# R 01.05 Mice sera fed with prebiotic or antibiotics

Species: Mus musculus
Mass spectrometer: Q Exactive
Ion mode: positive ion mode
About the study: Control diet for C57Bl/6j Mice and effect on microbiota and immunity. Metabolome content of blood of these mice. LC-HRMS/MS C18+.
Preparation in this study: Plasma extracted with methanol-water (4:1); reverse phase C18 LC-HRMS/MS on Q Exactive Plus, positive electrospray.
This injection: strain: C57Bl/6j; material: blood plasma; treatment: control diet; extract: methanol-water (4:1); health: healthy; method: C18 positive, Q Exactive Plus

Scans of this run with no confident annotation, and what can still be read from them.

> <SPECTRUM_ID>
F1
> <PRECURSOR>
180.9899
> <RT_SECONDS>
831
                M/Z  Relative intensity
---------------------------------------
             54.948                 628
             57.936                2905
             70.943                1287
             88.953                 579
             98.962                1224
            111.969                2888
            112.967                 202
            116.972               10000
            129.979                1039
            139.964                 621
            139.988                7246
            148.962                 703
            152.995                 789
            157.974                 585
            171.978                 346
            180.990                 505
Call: Likely inorganic or metal-containing ion. Confidence 0.80.

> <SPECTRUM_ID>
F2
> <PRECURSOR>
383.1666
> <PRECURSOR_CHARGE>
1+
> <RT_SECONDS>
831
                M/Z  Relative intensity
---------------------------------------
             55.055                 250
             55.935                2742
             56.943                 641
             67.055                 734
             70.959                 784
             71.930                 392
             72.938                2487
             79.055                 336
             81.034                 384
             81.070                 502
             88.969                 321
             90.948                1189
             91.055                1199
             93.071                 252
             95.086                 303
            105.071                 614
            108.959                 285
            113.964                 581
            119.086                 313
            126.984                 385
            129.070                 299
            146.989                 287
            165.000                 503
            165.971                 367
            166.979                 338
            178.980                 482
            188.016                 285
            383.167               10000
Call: No formula scored well. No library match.

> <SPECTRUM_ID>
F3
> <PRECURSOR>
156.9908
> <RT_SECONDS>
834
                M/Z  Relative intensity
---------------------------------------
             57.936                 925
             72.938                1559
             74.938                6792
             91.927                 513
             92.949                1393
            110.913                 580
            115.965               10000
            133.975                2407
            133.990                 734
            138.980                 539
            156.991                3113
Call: Likely inorganic or metal-containing ion. Confidence 0.80.

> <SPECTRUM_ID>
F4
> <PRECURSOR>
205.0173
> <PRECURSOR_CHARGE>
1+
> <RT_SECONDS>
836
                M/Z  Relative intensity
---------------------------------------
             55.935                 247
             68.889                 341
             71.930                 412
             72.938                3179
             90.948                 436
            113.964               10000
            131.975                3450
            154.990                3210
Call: Likely inorganic or metal-containing ion. Confidence 0.80.

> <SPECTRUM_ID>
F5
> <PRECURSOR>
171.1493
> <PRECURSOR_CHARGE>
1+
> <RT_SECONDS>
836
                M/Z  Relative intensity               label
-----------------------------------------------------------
             55.055                2305 C4H7+ loss of C5H12N2O
             69.071                 277
             72.045               10000 C3H6NO+ loss of C6H13N
             72.938                1361
             83.086                2554 C6H11+ loss of C3H8N2O
             84.045                 351
             88.933                 262
             89.072                9287 C3H9N2O+ loss of C6H10
             94.061                 261
             99.949                 212
            105.901                 211
            106.943                 289
            113.965                 355
            116.932                 220
            129.958                 205
            130.050                 345
            147.969                 334
            171.149                9961 C9H19N2O+ precursor
Call: Tentatively 3-Cyclohexyl-1,1-dimethylurea, CN(C)C(=O)NC1CCCCC1 (C9H18N2O, [M+H]+). Confidence 0.54.
Ranked candidates for C9H18N2O [M+H]+: 3-Cyclohexyl-1,1-dimethylurea, CN(C)C(=O)NC1CCCCC1 (0.54); other (0.46)

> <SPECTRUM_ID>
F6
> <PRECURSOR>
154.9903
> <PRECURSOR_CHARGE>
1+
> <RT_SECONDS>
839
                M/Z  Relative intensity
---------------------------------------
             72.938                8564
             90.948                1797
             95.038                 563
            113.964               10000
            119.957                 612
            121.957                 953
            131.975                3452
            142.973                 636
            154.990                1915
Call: Likely inorganic or metal-containing ion. Confidence 0.80.

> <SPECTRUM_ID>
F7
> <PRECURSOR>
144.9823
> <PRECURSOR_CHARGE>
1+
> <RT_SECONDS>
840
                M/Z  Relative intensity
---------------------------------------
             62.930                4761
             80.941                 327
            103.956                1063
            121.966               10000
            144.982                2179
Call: Likely inorganic or metal-containing ion. Confidence 0.80.

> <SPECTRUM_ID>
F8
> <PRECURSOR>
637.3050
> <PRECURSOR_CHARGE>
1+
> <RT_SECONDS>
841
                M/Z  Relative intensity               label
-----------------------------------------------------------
             55.055                 886             C4H7+
             57.071               10000             C4H9+
             65.039                 601             C5H5+
             83.050                6450            C5H7O+
             91.055                1118             C7H7+
            119.086                 738            C9H11+
            133.101                 387
            147.117                3254           C11H15+
            151.016                 684          C4H8O4P+
            175.016                 947          C6H8O4P+
            227.048                 453        C10H12O4P+
            239.048                 500        C11H12O4P+
            337.023                4287
            393.089                1918       C15H23O8P2+
            469.115                1222
            492.089                 468
            511.860                 448
            525.180                2028
            581.243                1157 C29H43O8P2+ loss of C4H8
            637.306                9907 C33H51O8P2+ precursor
Call: Tentative composition C33H51O8P2+. Confidence 0.66.
Ranked candidates for C33H50O8P2 [M+H]+: CC(C)(C)c1ccc(OP2(=O)OCC3(CO2)COP(=O)(Oc2ccc(C(C)(C)C)cc2C(C)(C)C)OC3)c(C(C)(C)C)c1 (0.49); other (0.51)

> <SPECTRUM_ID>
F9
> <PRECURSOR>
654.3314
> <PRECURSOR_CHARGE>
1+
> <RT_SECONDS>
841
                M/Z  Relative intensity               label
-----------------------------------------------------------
             55.055                 760             C4H7+
             57.071                5244             C4H9+
             65.940                 468
             83.050                4333            C5H7O+
             91.055                 793             C7H7+
            122.154                 576
            147.117                2030           C11H15+
            163.016                 533          C5H8O4P+
            175.015                 577          C6H8O4P+
            284.991                 486
            337.024                2856
            393.087                2047       C15H23O8P2+
            469.117                 712
            525.182                3069 C25H35O8P2+ loss of C8H19N
            581.245                2272 C29H43O8P2+ loss of C4H11N
            637.306               10000 C33H51O8P2+ loss of NH3
            654.334                 914 C33H54NO8P2+ precursor
Call: Tentatively CC(C)(C)c1ccc(OP2(=O)OCC3(CO2)COP(=O)(Oc2ccc(C(C)(C)C)cc2C(C)(C)C)OC3)c(C(C)(C)C)c1 (C33H50O8P2, [M+NH4]+). Confidence 0.50.
Ranked candidates for C33H50O8P2 [M+NH4]+: CC(C)(C)c1ccc(OP2(=O)OCC3(CO2)COP(=O)(Oc2ccc(C(C)(C)C)cc2C(C)(C)C)OC3)c(C(C)(C)C)c1 (0.50); other (0.50)

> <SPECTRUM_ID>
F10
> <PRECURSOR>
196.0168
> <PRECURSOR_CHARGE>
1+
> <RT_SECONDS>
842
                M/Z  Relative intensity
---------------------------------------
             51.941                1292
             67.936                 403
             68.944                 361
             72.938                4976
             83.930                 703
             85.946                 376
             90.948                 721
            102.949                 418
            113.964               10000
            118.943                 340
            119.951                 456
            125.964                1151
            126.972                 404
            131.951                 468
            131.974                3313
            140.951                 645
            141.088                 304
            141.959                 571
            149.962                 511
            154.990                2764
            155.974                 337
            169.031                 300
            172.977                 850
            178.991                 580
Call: Likely inorganic or metal-containing ion. Confidence 0.80.

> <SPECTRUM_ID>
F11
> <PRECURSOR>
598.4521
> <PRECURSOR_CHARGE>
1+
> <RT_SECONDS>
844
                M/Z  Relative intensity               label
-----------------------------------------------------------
             57.071                 337
             73.029               10000           C3H5O2+
             86.097                 204
             87.045                 342
             89.060                5713           C4H9O2+
            130.087                 205
            133.086                1803          C6H13O3+
            598.453                5566 C30H64NO10+ precursor
Call: Tentative composition C30H64NO10+. Confidence 0.60.
Ranked candidates for C30H60O10 [M+NH4]+: CCCCCCCCCCCCCC(=O)OCCOCCOCCOCCOCCOCCOCCOCCO (0.17); CCCCCCCCCCCCOCCOCCOCCOCCOCCOCCOCCOCCOC(C)=O (0.03); other (0.80)

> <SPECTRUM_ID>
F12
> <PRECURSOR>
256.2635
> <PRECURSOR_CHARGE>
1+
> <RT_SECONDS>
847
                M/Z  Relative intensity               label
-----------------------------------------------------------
             55.055                 419             C4H7+
             57.071                2197 C4H9+ loss of C12H25NO
             60.082                 529 C3H10N+ loss of C13H24O
             69.071                 344 C5H9+ loss of C11H25NO
             71.086                 807 C5H11+ loss of C11H23NO
             74.061                 600 C3H8NO+ loss of C13H26
             78.077                 346
             86.097                 505 C5H12N+ loss of C11H22O
             88.076                2214 C4H10NO+ loss of C12H24
            102.092                 875 C5H12NO+ loss of C11H22
            131.053                 367
            191.068                 381
            215.974                 355
            251.161                 354
            256.263               10000 C16H34NO+ precursor
Call: Likely Palmitamide, CCCCCCCCCCCCCCCC(N)=O or a close isomer (C16H33NO, [M+H]+). Likely class: Fatty Acyls. Confidence 0.82.
Ranked candidates for C16H33NO [M+H]+: Palmitamide, CCCCCCCCCCCCCCCC(N)=O (0.82); other (0.18)

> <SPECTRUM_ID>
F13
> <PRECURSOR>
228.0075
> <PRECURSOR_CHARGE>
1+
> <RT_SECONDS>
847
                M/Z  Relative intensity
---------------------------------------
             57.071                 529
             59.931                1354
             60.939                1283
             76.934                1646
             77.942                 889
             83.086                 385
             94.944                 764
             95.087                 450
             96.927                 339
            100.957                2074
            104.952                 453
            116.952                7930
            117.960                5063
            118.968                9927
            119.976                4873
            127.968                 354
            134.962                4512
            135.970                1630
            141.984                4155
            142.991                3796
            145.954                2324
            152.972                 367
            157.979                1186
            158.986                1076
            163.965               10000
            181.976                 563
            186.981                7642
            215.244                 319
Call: Likely inorganic or metal-containing ion. Confidence 0.80.

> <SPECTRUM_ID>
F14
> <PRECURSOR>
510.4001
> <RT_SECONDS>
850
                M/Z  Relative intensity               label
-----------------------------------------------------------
             57.071                 852             C4H9+
             69.073                 516
             71.086                 421            C5H11+
             73.029                9653           C3H5O2+
             77.043                 373
             89.060                8716           C4H9O2+
            118.916                 356
            127.968                 328
            133.086                2888          C6H13O3+
            170.137                 422
            259.854                 323
            311.170                 571 C13H27O8+ loss of C13H29N
            469.380                 494
            510.401               10000 C26H56NO8+ precursor
Call: Tentative composition C26H56NO8+. Confidence 0.81.

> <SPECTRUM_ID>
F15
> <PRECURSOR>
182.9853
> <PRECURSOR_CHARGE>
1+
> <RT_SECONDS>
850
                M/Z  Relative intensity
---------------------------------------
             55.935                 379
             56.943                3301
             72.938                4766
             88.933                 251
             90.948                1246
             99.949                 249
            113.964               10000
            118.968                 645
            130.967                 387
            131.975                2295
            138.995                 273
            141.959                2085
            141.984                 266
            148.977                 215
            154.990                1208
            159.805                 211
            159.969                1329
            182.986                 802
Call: Likely inorganic or metal-containing ion. Confidence 0.80.

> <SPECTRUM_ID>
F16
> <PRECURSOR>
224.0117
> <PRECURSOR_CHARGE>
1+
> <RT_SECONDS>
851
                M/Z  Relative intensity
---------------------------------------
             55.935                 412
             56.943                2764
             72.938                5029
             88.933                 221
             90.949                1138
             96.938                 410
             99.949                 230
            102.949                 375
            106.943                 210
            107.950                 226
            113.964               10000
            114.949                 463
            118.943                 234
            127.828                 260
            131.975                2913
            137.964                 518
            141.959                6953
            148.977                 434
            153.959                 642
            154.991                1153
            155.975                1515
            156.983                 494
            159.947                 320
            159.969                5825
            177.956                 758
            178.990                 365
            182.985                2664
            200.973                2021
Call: Likely inorganic or metal-containing ion. Confidence 0.80.

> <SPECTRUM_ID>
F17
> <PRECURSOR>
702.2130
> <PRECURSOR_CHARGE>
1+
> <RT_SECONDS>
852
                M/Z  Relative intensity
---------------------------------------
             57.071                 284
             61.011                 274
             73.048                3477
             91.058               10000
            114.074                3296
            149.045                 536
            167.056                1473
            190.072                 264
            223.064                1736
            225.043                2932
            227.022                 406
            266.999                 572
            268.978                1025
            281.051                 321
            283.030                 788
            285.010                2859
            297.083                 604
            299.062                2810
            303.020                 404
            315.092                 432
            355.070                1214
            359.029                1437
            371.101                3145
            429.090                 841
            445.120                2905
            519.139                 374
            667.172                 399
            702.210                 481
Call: Likely siloxane background ion. Confidence 0.95.

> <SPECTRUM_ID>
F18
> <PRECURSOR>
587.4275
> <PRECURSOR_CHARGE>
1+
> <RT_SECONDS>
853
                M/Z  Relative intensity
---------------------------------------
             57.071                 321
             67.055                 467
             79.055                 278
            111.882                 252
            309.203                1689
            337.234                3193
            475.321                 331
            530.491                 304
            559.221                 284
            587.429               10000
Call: Formula candidates: C31H59N2O8+ 0.24. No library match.

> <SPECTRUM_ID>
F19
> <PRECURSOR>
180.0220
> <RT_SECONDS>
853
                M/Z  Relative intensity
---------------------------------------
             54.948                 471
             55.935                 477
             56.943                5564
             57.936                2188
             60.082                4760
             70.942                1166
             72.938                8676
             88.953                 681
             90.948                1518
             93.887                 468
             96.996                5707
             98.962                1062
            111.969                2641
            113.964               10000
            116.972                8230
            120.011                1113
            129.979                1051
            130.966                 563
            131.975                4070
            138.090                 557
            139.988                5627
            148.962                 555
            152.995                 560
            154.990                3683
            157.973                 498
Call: Likely inorganic or metal-containing ion. Confidence 0.80.
